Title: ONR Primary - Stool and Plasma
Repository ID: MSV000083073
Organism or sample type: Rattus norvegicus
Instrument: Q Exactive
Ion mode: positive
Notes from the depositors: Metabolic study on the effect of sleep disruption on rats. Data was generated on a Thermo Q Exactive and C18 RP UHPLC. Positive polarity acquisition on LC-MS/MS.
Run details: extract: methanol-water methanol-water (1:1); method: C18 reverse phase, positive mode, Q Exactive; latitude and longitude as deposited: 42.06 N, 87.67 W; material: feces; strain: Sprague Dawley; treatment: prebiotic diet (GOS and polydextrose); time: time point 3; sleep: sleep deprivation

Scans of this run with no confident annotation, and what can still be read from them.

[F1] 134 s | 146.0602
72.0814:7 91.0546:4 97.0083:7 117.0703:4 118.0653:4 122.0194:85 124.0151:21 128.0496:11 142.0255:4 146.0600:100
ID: Composition C9H8NO+; not identified further.

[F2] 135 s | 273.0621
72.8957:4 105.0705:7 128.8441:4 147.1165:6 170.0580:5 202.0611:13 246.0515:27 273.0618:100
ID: Ion formula probably C12H9N4O4+. A better scan would help confirm this.
Annotated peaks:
  273.0618 precursor
  246.0515 C11H8N3O4+ (loss of HCN)
  202.0611 C10H8N3O2+ (loss of C2HNO2)
  170.0580 C9H6N4+•
Chance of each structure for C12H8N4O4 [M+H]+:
  10-methyl-2,4-dioxobenzo[g]pteridine-7-carboxylic acid, Cn1c2nc(=O)[nH]c(=O)c-2nc2cc(C(=O)O)ccc21, p=0.07
  8-methyl-2,4-dioxo-1H-benzo[g]pteridine-7-carboxylic acid, Cc1cc2nc3[nH]c(=O)[nH]c(=O)c3nc2cc1C(=O)O, p=0.04
  7-methyl-2,4-dioxo-1H-benzo[g]pteridine-8-carboxylic acid, Cc1cc2nc3c(=O)[nH]c(=O)[nH]c3nc2cc1C(=O)O, p=0.03
  something else, p=0.86

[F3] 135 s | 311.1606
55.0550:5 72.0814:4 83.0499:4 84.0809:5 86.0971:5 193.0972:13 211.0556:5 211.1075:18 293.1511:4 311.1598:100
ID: Precursor loses H2O to 293.1511. Fragments with one fitting formula: 84.0809 C5H10N+, 72.0814 C4H10N+. Possible markers: 84.0809 (lysine or pipecolate immonium). Ranked ion formulas (unconfirmed): C15H23N2O5+ (46% of fragment height).

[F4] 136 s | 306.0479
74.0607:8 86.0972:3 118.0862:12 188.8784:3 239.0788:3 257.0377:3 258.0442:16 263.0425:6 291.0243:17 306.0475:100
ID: Precursor loses HNCO to 263.0425, CH4S to 258.0442. Fragments with one fitting formula: 118.0862 C5H12NO2+.

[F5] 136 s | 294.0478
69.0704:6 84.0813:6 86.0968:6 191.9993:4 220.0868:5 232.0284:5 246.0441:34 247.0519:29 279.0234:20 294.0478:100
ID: Precursor loses CH4S to 246.0441. Fragments with one fitting formula: 86.0968 C5H12N+, 84.0813 C5H10N+, 69.0704 C5H9+. Possible markers: 86.0968 (leucine or isoleucine immonium), 84.0813 (lysine or pipecolate immonium).

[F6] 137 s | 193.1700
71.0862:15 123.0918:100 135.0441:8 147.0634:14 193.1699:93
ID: Ion formula probably C12H21N2+.
Annotated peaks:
  193.1699 precursor
  123.0918 C7H11N2+ (loss of C5H10)
  71.0862 C5H11+

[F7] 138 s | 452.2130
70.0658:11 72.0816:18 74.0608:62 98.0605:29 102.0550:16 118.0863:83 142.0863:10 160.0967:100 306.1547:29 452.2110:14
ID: Precursor loses C6H10O4 to 306.1547. Fragments with one fitting formula: 160.0967 C7H14NO3+, 142.0863 C7H12NO2+, 118.0863 C5H12NO2+, 102.0550 C4H8NO2+, 98.0605 C5H8NO+.

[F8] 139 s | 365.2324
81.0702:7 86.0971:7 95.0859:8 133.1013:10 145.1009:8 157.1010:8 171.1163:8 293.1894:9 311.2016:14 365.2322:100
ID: Precursor loses 3 H2O to 311.2016. Fragments with one fitting formula: 157.1010 C12H13+, 145.1009 C11H13+, 133.1013 C10H13+, 95.0859 C7H11+, 86.0971 C5H12N+, 81.0702 C6H9+. Possible markers: 86.0971 (leucine or isoleucine immonium).

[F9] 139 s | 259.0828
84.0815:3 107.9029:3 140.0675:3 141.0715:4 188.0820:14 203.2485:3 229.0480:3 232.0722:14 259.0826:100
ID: Ion C12H11N4O3+, likely [M+H]+ of C12H10N4O3; structure open. Class: Pteridines and derivatives. A better scan would help confirm this.
Annotated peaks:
  259.0826 precursor
  232.0722 C11H10N3O3+ (loss of HCN)
  229.0480 C11H7N3O3+•
  188.0820 C10H10N3O+ (loss of C2HNO2)
Chance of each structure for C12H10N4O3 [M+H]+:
  8-methoxy-7-methyl-1H-benzo[g]pteridine-2,4-dione, COc1cc2nc3[nH]c(=O)[nH]c(=O)c3nc2cc1C, p=0.09
  11-hydroxylumichrome, Cc1cc2nc3[nH]c(=O)[nH]c(=O)c3nc2cc1CO, p=0.06
  something else, p=0.85

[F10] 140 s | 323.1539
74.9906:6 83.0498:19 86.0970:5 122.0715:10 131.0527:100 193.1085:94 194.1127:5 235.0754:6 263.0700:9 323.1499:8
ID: Fragments with one fitting formula: 122.0715 C6H8N3+. Ranked ion formulas (unconfirmed): C15H23N4O2S+ (57% of fragment height).

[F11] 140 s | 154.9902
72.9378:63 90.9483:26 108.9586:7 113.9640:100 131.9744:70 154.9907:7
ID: Reads as inorganic or metal-containing ion.

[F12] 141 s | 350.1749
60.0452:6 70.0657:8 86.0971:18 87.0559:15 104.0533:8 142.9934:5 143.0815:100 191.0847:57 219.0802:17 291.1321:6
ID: Ion C14H28N3O5S+, likely [M+H]+ of C14H27N3O5S; structure open. Class: Carboxylic acids and derivatives.
Annotated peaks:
  219.0802 C8H15N2O3S+
  191.0847 C7H15N2O2S+
  143.0815 C6H11N2O2+
  104.0533 C4H10NS+
  87.0559 C3H7N2O+
  86.0971 C5H12N+
  70.0657 C4H8N+
  60.0452 C2H6NO+
Chance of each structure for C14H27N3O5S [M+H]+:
  Ser-Met-Leu, CSCCC(NC(=O)C(N)CO)C(=O)NC(CC(C)C)C(=O)O, p=0.20
  Ser-Met-Ile, CCC(C)C(NC(=O)C(CCSC)NC(=O)C(N)CO)C(=O)O, p=0.10
  something else, p=0.70

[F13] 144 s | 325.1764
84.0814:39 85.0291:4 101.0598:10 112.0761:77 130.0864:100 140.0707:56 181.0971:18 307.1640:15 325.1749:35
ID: Ion formula probably C16H25N2O5+.
Annotated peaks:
  325.1749 precursor
  181.0971 C9H13N2O2+
  140.0707 C7H10NO2+
  130.0864 C6H12NO2+
  112.0761 C6H10NO+
  101.0598 C5H9O2+
  85.0291 C4H5O2+
  84.0814 C5H10N+

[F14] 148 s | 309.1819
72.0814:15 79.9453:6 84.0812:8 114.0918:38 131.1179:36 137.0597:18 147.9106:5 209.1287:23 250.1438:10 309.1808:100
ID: Ion formula probably C16H25N2O4+. A better scan would help confirm this.
Annotated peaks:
  309.1808 precursor
  250.1438 C14H20NO3+ (loss of C2H5NO)
  209.1287 C11H17N2O2+
  137.0597 C8H9O2+
  131.1179 C6H15N2O+
  114.0918 C6H12NO+
  84.0812 C5H10N+
  72.0814 C4H10N+

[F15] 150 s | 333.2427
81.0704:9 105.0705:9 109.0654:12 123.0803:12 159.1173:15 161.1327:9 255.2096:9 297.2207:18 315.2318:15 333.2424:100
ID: Ion C21H33O3+, likely [M+H]+ of C21H32O3; structure open. Class: Steroids and steroid derivatives.
Annotated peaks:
  333.2424 precursor
  315.2318 C21H31O2+ (loss of H2O)
  297.2207 C21H29O+ (loss of 2 H2O)
  161.1327 C12H17+
  159.1173 C12H15+
  123.0803 C8H11O+
  109.0654 C7H9O+
  105.0705 C8H9+
  81.0704 C6H9+
Chance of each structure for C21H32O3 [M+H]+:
  CC(=O)C1=CCC2C3CCC4CC(O)C(O)CC4(C)C3CCC12C, p=0.09
  5beta-dihydrodeoxycorticosterone, CC12CCC(=O)CC1CCC1C2CCC2(C)C(C(=O)CO)CCC12, p=0.06
  Alfaxalone, CC(=O)C1CCC2C3CCC4CC(O)CCC4(C)C3C(=O)CC12C, p=0.06
  CC(=O)C1=CC(O)C2C3CCC4CC(O)CCC4(C)C3CCC12C, p=0.04
  CC(=O)C1=CCC2C3CC(O)C4CC(O)CCC4(C)C3CCC12C, p=0.04
  something else, p=0.71

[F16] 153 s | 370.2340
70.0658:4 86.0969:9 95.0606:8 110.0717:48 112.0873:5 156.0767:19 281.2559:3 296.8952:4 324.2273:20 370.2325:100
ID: Ion formula probably C18H32N3O5+. Class: Carboxylic acids and derivatives.
Annotated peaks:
  370.2325 precursor
  156.0767 C6H10N3O2+
  112.0873 C5H10N3+
  110.0717 C5H8N3+
  95.0606 C5H7N2+
  86.0969 C5H12N+
  70.0658 C4H8N+

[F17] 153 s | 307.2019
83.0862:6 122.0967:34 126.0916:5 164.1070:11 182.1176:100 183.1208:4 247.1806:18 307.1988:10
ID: Ion formula probably C17H27N2O3+.
Annotated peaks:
  307.1988 precursor
  247.1806 C15H23N2O+ (loss of C2H4O2)
  182.1176 C10H16NO2+
  164.1070 C10H14NO+
  126.0916 C7H12NO+
  122.0967 C8H12N+
  83.0862 C6H11+

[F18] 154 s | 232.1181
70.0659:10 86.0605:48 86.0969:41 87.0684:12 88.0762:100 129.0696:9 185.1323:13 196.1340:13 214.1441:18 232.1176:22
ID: Composition C10H18NO5+; not identified further. A better scan would help confirm this.
Annotated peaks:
  232.1176 precursor
  88.0762 C4H10NO+
  86.0969 C5H12N+
  86.0605 C4H8NO+
  70.0659 C4H8N+

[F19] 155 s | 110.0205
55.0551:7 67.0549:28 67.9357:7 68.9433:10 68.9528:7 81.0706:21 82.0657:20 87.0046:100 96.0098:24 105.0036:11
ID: Likely magnesium adduct ion: MgC2H4N3O+. A better scan would help confirm this.

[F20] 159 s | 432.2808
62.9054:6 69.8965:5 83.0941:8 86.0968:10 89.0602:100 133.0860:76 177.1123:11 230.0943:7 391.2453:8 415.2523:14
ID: Likely Nonaethylene glycol, OCCOCCOCCOCCOCCOCCOCCOCCOCCO (C18H38O10, [M+NH4]+). Class: Organooxygen compounds.
Annotated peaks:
  177.1123 C8H17O4+ (piece *CCOCCOCCOCCO)
  133.0860 C6H13O3+ (piece *CCOCCOCCO)
  89.0602 C4H9O2+ (piece *CCOCCO)
Chance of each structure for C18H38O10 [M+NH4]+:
  Nonaethylene glycol, OCCOCCOCCOCCOCCOCCOCCOCCOCCO, p=0.85
  something else, p=0.15

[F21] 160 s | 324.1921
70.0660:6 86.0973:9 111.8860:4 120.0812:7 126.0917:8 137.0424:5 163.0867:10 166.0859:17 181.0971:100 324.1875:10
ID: Fragments with one fitting formula: 126.0917 C7H12NO+, 120.0812 C8H10N+. Ranked ion formulas (unconfirmed): C16H26N3O4+ (54% of fragment height).

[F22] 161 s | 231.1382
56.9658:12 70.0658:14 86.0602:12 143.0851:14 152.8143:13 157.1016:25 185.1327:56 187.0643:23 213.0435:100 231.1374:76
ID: Precursor loses CH2O2 to 185.1327. Fragments with one fitting formula: 157.1016 C12H13+.

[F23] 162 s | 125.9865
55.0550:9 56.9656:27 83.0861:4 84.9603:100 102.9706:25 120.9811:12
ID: Likely calcium adduct ion: CaC3H4NO2+.

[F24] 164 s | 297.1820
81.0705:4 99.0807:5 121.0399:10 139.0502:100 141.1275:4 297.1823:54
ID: Ion formula probably C15H25N2O4+. May be an in-source fragment.
Annotated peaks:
  297.1823 precursor
  141.1275 C9H17O+
  139.0502 C6H7N2O2+
  121.0399 C6H5N2O+
  99.0807 C6H11O+
  81.0705 C6H9+

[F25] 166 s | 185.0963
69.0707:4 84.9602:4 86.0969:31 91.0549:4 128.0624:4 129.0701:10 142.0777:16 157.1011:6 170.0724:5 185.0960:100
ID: Precursor loses CO to 157.1011. Fragments with one fitting formula: 157.1011 C12H13+, 129.0701 C10H9+, 91.0549 C7H7+.

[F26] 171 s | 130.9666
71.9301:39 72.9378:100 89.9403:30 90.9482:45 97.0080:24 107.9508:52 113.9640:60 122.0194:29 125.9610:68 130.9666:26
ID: Likely iron adduct ion: FeC2H5NO2+.

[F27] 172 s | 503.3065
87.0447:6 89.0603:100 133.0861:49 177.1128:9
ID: Likely undecaethylene glycol, OCCOCCOCCOCCOCCOCCOCCOCCOCCOCCOCCO (C22H46O12, [M+H]+). Class: Organooxygen compounds.
Annotated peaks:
  177.1128 C8H17O4+ (piece *CCOCCOCCOCCO)
  133.0861 C6H13O3+ (piece *CCOCCOCCO)
  89.0603 C4H9O2+ (piece *CCOCCO)
  87.0447 C4H7O2+
Chance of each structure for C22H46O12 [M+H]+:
  undecaethylene glycol, OCCOCCOCCOCCOCCOCCOCCOCCOCCOCCOCCO, p=0.86
  something else, p=0.14

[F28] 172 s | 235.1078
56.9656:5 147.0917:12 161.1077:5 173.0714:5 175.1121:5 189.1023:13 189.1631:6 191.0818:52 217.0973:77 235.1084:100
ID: Tentatively 4-(2-hydroxyethyl)-6,7-dimethyl-1H-quinoxaline-2,3-dione, Cc1cc2[nH]c(=O)c(=O)n(CCO)c2cc1C (C12H14N2O3, [M+H]+).
Annotated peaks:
  235.1084 precursor
  217.0973 C12H13N2O2+ (loss of H2O)
  191.0818 C10H11N2O2+ (loss of C2H4O)
  189.1023 C11H13N2O+ (loss of CH2O2)
  173.0714 C10H9N2O+ (loss of C2H6O2)
  161.1077 C10H13N2+ (loss of C2H2O3)
  147.0917 C9H11N2+ (loss of C3H4O3)
Chance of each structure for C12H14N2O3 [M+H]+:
  4-(2-hydroxyethyl)-6,7-dimethyl-1H-quinoxaline-2,3-dione, Cc1cc2[nH]c(=O)c(=O)n(CCO)c2cc1C, p=0.57
  something else, p=0.43

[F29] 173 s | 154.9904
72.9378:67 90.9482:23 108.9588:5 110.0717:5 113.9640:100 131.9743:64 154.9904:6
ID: Reads as inorganic or metal-containing ion.

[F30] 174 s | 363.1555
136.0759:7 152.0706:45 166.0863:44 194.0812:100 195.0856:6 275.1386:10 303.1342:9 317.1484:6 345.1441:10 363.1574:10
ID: Ion formula probably C18H23N2O6+.
Annotated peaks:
  363.1574 precursor
  345.1441 C18H21N2O5+ (loss of H2O)
  303.1342 C16H19N2O4+ (loss of C2H4O2)
  275.1386 C15H19N2O3+ (loss of C3H4O3)
  194.0812 C10H12NO3+
  166.0863 C9H12NO2+
  152.0706 C8H10NO2+
  136.0759 C8H10NO+

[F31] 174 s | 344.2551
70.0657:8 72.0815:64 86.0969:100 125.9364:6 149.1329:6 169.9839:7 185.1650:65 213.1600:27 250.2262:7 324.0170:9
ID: Tentatively Val-Leu-Ile, CCC(C)C(NC(=O)C(CC(C)C)NC(=O)C(N)C(C)C)C(=O)O or a related isomer (C17H33N3O4, [M+H]+). Class: Polypeptides.
Annotated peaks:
  213.1600 C11H21N2O2+
  185.1650 C10H21N2O+
  149.1329 C11H17+
  86.0969 C5H12N+
  72.0815 C4H10N+
  70.0657 C4H8N+
Chance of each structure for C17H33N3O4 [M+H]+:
  Val-Ile-Ile, CCC(C)C(NC(=O)C(NC(=O)C(N)C(C)C)C(C)CC)C(=O)O, p=0.06
  Val-Ile-Leu, CCC(C)C(NC(=O)C(N)C(C)C)C(=O)NC(CC(C)C)C(=O)O, p=0.04
  Val-Leu-Ile, CCC(C)C(NC(=O)C(CC(C)C)NC(=O)C(N)C(C)C)C(=O)O, p=0.03
  something else, p=0.87

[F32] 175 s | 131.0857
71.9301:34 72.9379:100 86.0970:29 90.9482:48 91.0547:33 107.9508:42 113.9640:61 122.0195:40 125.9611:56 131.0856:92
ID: Fragments with one fitting formula: 91.0547 C7H7+. Possible markers: 91.0547 (benzyl or tropylium).

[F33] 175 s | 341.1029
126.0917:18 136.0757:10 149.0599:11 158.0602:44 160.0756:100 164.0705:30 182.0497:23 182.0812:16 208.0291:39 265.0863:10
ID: Fragments with one fitting formula: 160.0756 C10H10NO+, 136.0757 C8H10NO+, 126.0917 C7H12NO+.

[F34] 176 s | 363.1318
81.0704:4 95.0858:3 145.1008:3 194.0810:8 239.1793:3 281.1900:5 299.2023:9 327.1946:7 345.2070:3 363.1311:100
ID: Ion formula probably C19H20N2NaO4+. Another ion of the same compound would help confirm this.
Annotated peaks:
  363.1311 precursor
  194.0810 C10H12NO3+
  145.1008 C11H13+
  95.0858 C7H11+
  81.0704 C6H9+
